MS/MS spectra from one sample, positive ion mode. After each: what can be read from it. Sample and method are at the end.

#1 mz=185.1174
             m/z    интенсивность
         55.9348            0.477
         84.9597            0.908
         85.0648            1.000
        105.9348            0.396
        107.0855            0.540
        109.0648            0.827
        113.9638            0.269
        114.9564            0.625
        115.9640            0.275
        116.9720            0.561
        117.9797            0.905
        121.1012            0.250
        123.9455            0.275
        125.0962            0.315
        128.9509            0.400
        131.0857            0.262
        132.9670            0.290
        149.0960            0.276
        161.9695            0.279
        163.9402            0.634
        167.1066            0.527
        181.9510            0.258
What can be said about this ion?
Ion C10H17O3+, likely [M+H]+ of C10H16O3; structure open. Much of the strong signal is not assigned to this ion. tR 1.5 min.

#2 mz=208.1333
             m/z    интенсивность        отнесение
         67.0763            0.030
         67.0959            0.029
         84.9597            0.096
         87.0440            0.048        C4H7O2+
         96.0444            0.060        C5H6NO+
        105.0335            0.102 C7H5O+ benzoyl
        116.9060            0.036
        136.0508            0.072
        149.0598            1.000 C9H9O2+ (piece *CCOC(=O)c1ccccc1)
        150.0630            0.046
        151.0755            0.039
        184.9698            0.203
        190.0610            0.057
        208.1332            0.056 C12H18NO2+ precursor
What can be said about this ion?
Likely Benzoylcholine, C[N+](C)(C)CCOC(=O)c1ccccc1 (C12H18NO2, [M]+). Class: Benzene and substituted derivatives. tR 1.6 min.
Ranked candidates for C12H18NO2 [M]+: Benzoylcholine, C[N+](C)(C)CCOC(=O)c1ccccc1: 0.81; none of these: 0.19

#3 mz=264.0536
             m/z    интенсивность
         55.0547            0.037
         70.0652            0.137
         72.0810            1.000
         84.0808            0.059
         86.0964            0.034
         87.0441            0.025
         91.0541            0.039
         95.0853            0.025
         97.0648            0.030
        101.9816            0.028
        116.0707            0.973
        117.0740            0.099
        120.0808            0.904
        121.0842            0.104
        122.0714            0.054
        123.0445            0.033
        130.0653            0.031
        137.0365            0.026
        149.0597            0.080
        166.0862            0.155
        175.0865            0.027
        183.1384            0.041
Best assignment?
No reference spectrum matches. Formula candidates: C9H14NO6S+ (score 0.71, explains 73%); C12H11ClN3O2+ (score 0.12, explains 82%). Top candidate: [M+H]+ of C9H13NO6S. If C9H14NO6S+: fragments: 166.0862 C9H12NO2+, 120.0808 C8H10N+, 116.0707 C5H10NO2+, 84.0808 C5H10N+, 72.0810 C4H10N+, 70.0652 C4H8N+. tR 2.1 min.

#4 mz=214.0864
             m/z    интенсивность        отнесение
         70.0653            0.087
         71.0494            0.059         C4H7O+
         81.0700            0.076
         88.0757            0.182
         95.0854            0.064
         99.0441            0.100        C5H7O2+
        107.0855            0.088
        125.0963            0.072
        135.0806            0.079
        140.0471            0.081
        151.1118            0.076
        154.0650            0.428 C11H8N+ (C2H4O2 lost)
        155.0701            0.180
        168.0808            1.000 C12H10N+ (CH2O2 lost)
        169.0760            0.131
        169.0844            0.143
        180.1385            0.066
        196.0762            0.130 C13H10NO+ (H2O lost)
        197.1175            0.111
        198.1494            0.181
        199.0969            0.094
        214.0868            0.238 C13H12NO2+ precursor
Which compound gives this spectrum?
Ion C13H12NO2+, likely [M+H]+ of C13H11NO2; structure open. tR 2.1 min.

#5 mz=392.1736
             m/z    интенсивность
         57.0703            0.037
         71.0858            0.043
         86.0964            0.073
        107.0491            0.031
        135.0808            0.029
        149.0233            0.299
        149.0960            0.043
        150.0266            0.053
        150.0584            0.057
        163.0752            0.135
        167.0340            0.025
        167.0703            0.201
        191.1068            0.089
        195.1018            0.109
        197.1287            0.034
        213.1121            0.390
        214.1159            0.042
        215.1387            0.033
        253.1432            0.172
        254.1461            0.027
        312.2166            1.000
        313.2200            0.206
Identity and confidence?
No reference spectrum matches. Formula candidates: C17H30NO7S+ (score 0.37, explains 81%). Neutral losses: SO3 to 312.2166. Fragments with one fitting formula: 86.0964 C5H12N+. tR 2.2 min.

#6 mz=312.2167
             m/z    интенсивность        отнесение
         70.0654            0.054         C4H8N+
         72.0810            0.033
         83.0492            0.055         C5H7O+
         84.0808            0.040
         86.0964            0.045        C5H12N+
         87.0440            0.587        C4H7O2+
        101.0596            0.032
        131.0857            0.050        C10H11+
        135.0805            0.045        C9H11O+
        145.1013            0.059        C11H13+
        147.0808            0.039
        149.0962            0.100       C10H13O+
        163.1119            0.037
        165.0911            0.034
        167.0703            1.000       C9H11O3+
        167.1065            0.054      C10H15O2+
        168.0735            0.118
        191.1067            0.166
        253.1066            0.145
        253.1432            0.263 C14H21O4+ (C3H9N lost)
        254.1465            0.052
        312.2168            0.683 C17H30NO4+ precursor
What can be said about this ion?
Ion C17H30NO4+, likely [M]+ of C17H30NO4; structure open. tR 2.2 min.

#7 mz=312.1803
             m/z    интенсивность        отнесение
         87.0440            0.505        C4H7O2+
         88.0473            0.023
        167.0702            1.000       C9H11O3+
        168.0735            0.106
        253.1067            0.177 C13H17O5+ (C3H9N lost)
        254.1101            0.030
        312.1801            0.390 C16H26NO5+ precursor
Best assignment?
Ion C16H26NO5+, likely [M]+ of C16H26NO5; structure open. tR 2.2 min.

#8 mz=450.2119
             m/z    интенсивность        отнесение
         86.0965            0.037
        151.0390            0.115        C8H7O3+
        195.0655            1.000      C10H11O4+
        196.0688            0.114
        391.1383            0.089 C20H23O8+ (C3H9N lost)
        392.1407            0.021
        450.2124            0.036 C23H32NO8+ precursor
Best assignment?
Ion C23H32NO8+, likely [M]+ of C23H32NO8; structure open. Class: Benzene and substituted derivatives. tR 2.3 min.
Ranked candidates for C23H32NO8 [M]+: COc1cc(C(O)C(CO)Oc2ccc(C(=O)OCC[N+](C)(C)C)cc2OC)ccc1O (in silico): 0.20; none of these: 0.80

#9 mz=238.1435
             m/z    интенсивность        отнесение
         59.0495            0.034
         84.0808            0.086        C5H10N+
         86.0965            0.024
         89.0597            0.058
         99.0440            0.033
        105.0335            0.033
        109.0649            0.026
        130.0864            0.033
        134.0967            0.079        C9H12N+
        135.0442            0.115        C8H7O2+
        136.0473            0.022
        148.1122            0.080 C10H14N+ (C3H6O3 lost)
        161.0961            0.023
        175.1234            0.138
        179.0703            1.000 C10H11O3+ (C3H9N lost)
        180.0737            0.151
        197.1288            0.036
        211.1441            0.106
        220.1331            0.024
        221.1163            0.031
        225.0868            0.070
        238.1433            0.120 C13H20NO3+ precursor
Identity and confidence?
Ion C13H20NO3+, likely [M]+ of C13H20NO3; structure open. tR 2.3 min.
Ranked candidates for C13H20NO3 [M]+: 2-(4-methoxybenzoyl)oxyethyl-trimethylazanium, COc1ccc(C(=O)OCC[N+](C)(C)C)cc1: 0.38; COc1cccc(C(=O)OCC[N+](C)(C)C)c1 (in silico): 0.04; none of these: 0.58

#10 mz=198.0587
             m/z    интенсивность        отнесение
         93.0698            0.038
         95.0490            0.057         C6H7O+
        106.9919            0.109
        107.0855            0.057 C8H11+ (CHNO2S lost)
        108.0444            1.000 C6H6NO+ (C3H6OS lost)
        109.0479            0.065
        109.0523            0.155       C6H7NO+•
        125.0027            0.105
        128.9509            0.137
        135.0806            0.101 C9H11O+ (HNOS lost)
        135.9456            0.054
        140.0469            0.060
        146.9615            0.044
        150.0551            0.047 C8H8NO2+ (CH4S lost)
        151.0629            0.062
        156.0477            0.911 C7H10NOS+ (C2H2O lost)
        157.0512            0.061
        158.0027            0.077
        158.9615            0.045
        163.0753            0.085
        181.0855            0.042
        198.0586            0.224 C9H12NO2S+ precursor
Best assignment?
Tentative composition C9H12NO2S+. tR 2.4 min.

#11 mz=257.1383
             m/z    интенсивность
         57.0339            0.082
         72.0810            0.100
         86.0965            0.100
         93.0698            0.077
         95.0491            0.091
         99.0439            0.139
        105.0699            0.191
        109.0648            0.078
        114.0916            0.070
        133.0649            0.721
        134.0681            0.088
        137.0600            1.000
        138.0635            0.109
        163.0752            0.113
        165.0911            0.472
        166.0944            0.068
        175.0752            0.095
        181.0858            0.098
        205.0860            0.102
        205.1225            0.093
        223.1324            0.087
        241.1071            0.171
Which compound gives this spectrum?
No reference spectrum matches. Formula: undetermined. Fragments with one fitting formula: 165.0911 C10H13O2+, 137.0600 C8H9O2+, 114.0916 C6H12NO+, 109.0648 C7H9O+, 105.0699 C8H9+, 99.0439 C5H7O2+, 95.0491 C6H7O+, 93.0698 C7H9+, 86.0965 C5H12N+, 72.0810 C4H10N+, 57.0339 C3H5O+. tR 2.4 min.

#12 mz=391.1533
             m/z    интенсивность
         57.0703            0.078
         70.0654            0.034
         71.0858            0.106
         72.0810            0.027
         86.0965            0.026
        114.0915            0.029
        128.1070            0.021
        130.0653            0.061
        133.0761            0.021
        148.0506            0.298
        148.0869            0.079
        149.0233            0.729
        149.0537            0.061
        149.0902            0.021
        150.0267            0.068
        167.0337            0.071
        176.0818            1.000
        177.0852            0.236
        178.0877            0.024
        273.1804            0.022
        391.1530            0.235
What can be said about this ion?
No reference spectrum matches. Formula: undetermined. Fragments with one fitting formula: 148.0869 C8H10N3+, 130.0653 C9H8N+, 71.0858 C5H11+, 57.0703 C4H9+. tR 2.6 min.

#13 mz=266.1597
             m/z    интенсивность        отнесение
         55.0547            0.126          C4H7+
         69.0701            0.075          C5H9+
         83.0856            0.541         C6H11+
        107.0855            0.052         C8H11+
        111.0804            0.366        C7H11O+
        121.1012            0.273         C9H13+
        131.0858            0.070        C10H11+
        139.0755            0.084       C8H11O2+
        139.1121            0.091        C9H15O+
        149.0962            0.183       C10H13O+
        157.0858            0.341       C8H13O3+
        167.1067            0.267 C10H15O2+ (CH9NO4 lost)
        175.0965            0.588 C8H15O4+ (C3H9NO2 lost)
        176.1001            0.053
        177.0909            0.064 C11H13O2+ (H11NO4 lost)
        185.1174            0.208 C10H17O3+ (CH7NO3 lost)
        195.1018            0.132 C11H15O3+ (H9NO3 lost)
        213.1122            1.000 C11H17O4+ (2 H2O + NH3 lost)
        214.1154            0.122
        231.1225            0.825 C11H19O5+ (H2O + NH3 lost)
        232.1257            0.088
        249.1466            0.070
Annotation?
Tentatively the lipid MG 8:1;O2 (C11H20O6, [M+NH4]+). tR 2.6 min.

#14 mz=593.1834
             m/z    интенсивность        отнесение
         57.0339            0.034
         72.0810            0.039
         83.0493            0.027
         84.0447            0.021
         85.0649            0.021
         86.0966            0.054
         87.0440            0.110        C4H7O2+
         89.0597            1.000        C4H9O2+
         90.0632            0.021
         91.8883            0.023
        101.0596            0.099        C5H9O2+
        131.0706            0.023
        133.0861            0.665       C6H13O3+
        134.0895            0.025
        145.0862            0.073       C7H13O3+
        177.1124            0.080       C8H17O4+
        189.1130            0.045       C9H17O4+
        195.1230            0.024
        537.9716            0.023
        580.4247            0.021
What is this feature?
Tentative composition C26H34NaO14+. Another ion of the same compound would help confirm this. tR 2.6 min.

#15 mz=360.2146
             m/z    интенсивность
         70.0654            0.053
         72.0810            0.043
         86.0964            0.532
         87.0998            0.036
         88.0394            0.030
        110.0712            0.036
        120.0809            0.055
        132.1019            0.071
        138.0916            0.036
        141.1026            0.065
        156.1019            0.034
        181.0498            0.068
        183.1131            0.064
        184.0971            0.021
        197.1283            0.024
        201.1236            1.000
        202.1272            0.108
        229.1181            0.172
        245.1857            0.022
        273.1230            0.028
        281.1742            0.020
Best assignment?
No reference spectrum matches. Formula: undetermined. Fragments with one fitting formula: 141.1026 C7H13N2O+, 132.1019 C6H14NO2+, 120.0809 C8H10N+, 86.0964 C5H12N+, 70.0654 C4H8N+. tR 2.7 min.

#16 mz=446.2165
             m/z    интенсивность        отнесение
         59.0495            0.031
         72.0810            0.044        C4H10N+
         86.0965            0.097        C5H12N+
         89.0597            0.022
         91.8885            0.044
        103.0754            0.057       C5H11O2+
        123.0442            0.039
        159.1125            0.028
        177.0546            0.064       C10H9O3+
        221.0807            1.000      C12H13O4+
        222.0840            0.124
        387.1434            0.180 C21H23O7+ (C3H9N lost)
        388.1472            0.049
        446.2175            0.022 C24H32NO7+ precursor
Best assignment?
Tentative composition C24H32NO7+. tR 2.7 min.

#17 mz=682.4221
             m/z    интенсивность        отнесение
         57.0339            0.027
         87.0440            0.120        C4H7O2+
         89.0597            1.000        C4H9O2+
         90.0630            0.043
         99.0442            0.026
        101.0597            0.076        C5H9O2+
        131.0706            0.028
        133.0861            0.704       C6H13O3+
        134.0895            0.043
        145.0861            0.077       C7H13O3+
        177.1121            0.157       C8H17O4+
        189.1123            0.033
        195.1232            0.021
Best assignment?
Ion C29H64NO16+, likely [M+NH4]+ of C29H60O16; structure open. tR 2.8 min.
Ranked candidates for C29H60O16 [M+NH4]+: OCCOCCOCCOCCOCCOCCOCCOCC(O)COCCOCCOCCOCCOCCOCCO (in silico): 0.09; COC(O)COCCOCCOCCOCCOCCOCCOCCOCCOCCOCCOCCOCCOCCO: 0.05; OCCOCCOCCOCCOCCOCCOCC(O)CC(O)COCCOCCOCCOCCOCCOCCO (in silico): 0.03; none of these: 0.83

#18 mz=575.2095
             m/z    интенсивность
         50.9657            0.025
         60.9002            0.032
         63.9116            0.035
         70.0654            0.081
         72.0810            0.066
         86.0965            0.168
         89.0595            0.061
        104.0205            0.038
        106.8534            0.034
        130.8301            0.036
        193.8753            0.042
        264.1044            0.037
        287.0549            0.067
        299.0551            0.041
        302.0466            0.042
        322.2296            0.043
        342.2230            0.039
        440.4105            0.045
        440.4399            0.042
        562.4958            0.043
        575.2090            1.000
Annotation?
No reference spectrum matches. Formula: undetermined. Fragments with one fitting formula: 89.0595 C4H9O2+, 86.0965 C5H12N+, 72.0810 C4H10N+, 70.0654 C4H8N+. tR 2.8 min.

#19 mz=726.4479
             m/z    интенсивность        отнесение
         70.0654            0.045
         75.0595            0.028
         86.0964            0.029
         87.0441            0.168        C4H7O2+
         89.0597            1.000        C4H9O2+
         90.0630            0.055
        101.0598            0.142        C5H9O2+
        120.9425            0.030
        133.0861            0.794       C6H13O3+
        145.0859            0.050       C7H13O3+
        155.0076            0.029
        163.9566            0.031
        177.1122            0.165       C8H17O4+
        178.1157            0.045
        195.1230            0.046       C8H19O5+
        276.1565            0.030
        292.7030            0.030
        297.1462            0.030
        319.1517            0.029
        410.6524            0.031
        445.9451            0.033
        637.9898            0.036
Annotation?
Ion C31H68NO17+, likely [M+NH4]+ of C31H64O17; structure open. Class: Glycerolipids. tR 2.8 min.
Ranked candidates for C31H64O17 [M+NH4]+: OCCOCCOCCOCCOCCOCCOCCOCC(O)COCCOCCOCCOCCOCCOCCOCCO (in silico): 0.07; OCCOCCOCCOCCOCCOCCOCCOCCOCC(O)COCCOCCOCCOCCOCCOCCO (in silico): 0.03; none of these: 0.90

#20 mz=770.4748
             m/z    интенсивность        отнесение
         81.0337            0.044         C5H5O+
         86.0966            0.043
         87.0441            0.196        C4H7O2+
         89.0597            1.000        C4H9O2+
         90.0633            0.038
         91.8883            0.079
         99.0441            0.057        C5H7O2+
        101.0598            0.073        C5H9O2+
        127.8252            0.041
        133.0860            0.635       C6H13O3+
        137.0250            0.045
        177.1126            0.101       C8H17O4+
        182.9330            0.038
        226.8083            0.046
        269.9539            0.039
        301.0711            0.038
        352.3311            0.046
        710.7058            0.041
Identity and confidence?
Ion C33H72NO18+, likely [M+NH4]+ of C33H68O18; structure open. tR 2.9 min.
Ranked candidates for C33H68O18 [M+NH4]+: OCCOCCOCCOCCOCCOCC(COCCOCCOCCOCCOCCO)OCCOCCOCCOCCOCCO: 0.13; none of these: 0.87

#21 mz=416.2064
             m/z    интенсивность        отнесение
         73.0286            0.175        C3H5O2+
         86.0964            0.024
         87.0440            0.032
         89.0597            0.090
        107.0491            0.171         C7H7O+
        121.0285            0.131        C7H5O2+
        133.0860            0.053
        165.0546            1.000        C9H9O3+
        166.0579            0.099
        207.0653            0.503      C11H11O4+
        208.0686            0.052
        211.0755            0.062      C14H11O2+
        239.0702            0.049      C15H11O3+
        251.0912            0.467      C13H15O5+
        252.0945            0.067
        271.0964            0.049      C16H15O4+
        357.1330            0.712 C20H21O6+ (C3H9N lost)
        358.1363            0.163
        416.2065            0.145 C23H30NO6+ precursor
What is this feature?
Tentative composition C23H30NO6+. tR 3.0 min.

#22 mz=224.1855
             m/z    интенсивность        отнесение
         55.0547            0.116          C4H7+
         57.0703            0.140 C4H9+ (piece *CCCC)
         71.0494            0.062         C4H7O+
         83.0856            0.051         C6H11+
         89.0597            1.000 C4H9O2+ (piece *CCOCCO)
         90.0630            0.044
         99.0441            0.076        C5H7O2+
        101.0961            0.154 C6H13O+ (piece *CCOCCCC)
        107.0703            0.033
        133.0861            0.326
        137.0964            0.126
        145.1225            0.133 C8H17O2+ (piece *CCOCCOCCCC)
        149.0962            0.077
        151.0965            0.362 C6H15O4+ (piece *OCCOCCOCCO)
        152.0999            0.030
        165.1275            0.036
        189.0913            0.037
        189.1276            0.050
        207.1381            0.462
        207.1591            0.347 C10H23O4+ (NH3 lost)
        208.1414            0.033
        208.1626            0.041
Which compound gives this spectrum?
Likely Triethylene glycol monobutyl ether, CCCCOCCOCCOCCO (C10H22O4, [M+NH4]+). Class: Organooxygen compounds. tR 3.0 min.
Ranked candidates for C10H22O4 [M+NH4]+: Triethylene glycol monobutyl ether, CCCCOCCOCCOCCO: 0.88; none of these: 0.12

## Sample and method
Organism or sample type: Homo sapiens
Acquired on: Q Exactive
Material: stool
Method: positive mode, Q Exactive
Clinical group: schizophrenia
Data set: Schizophrenia and aging study
Keywords: Metabolomics, Stool, LC/MS
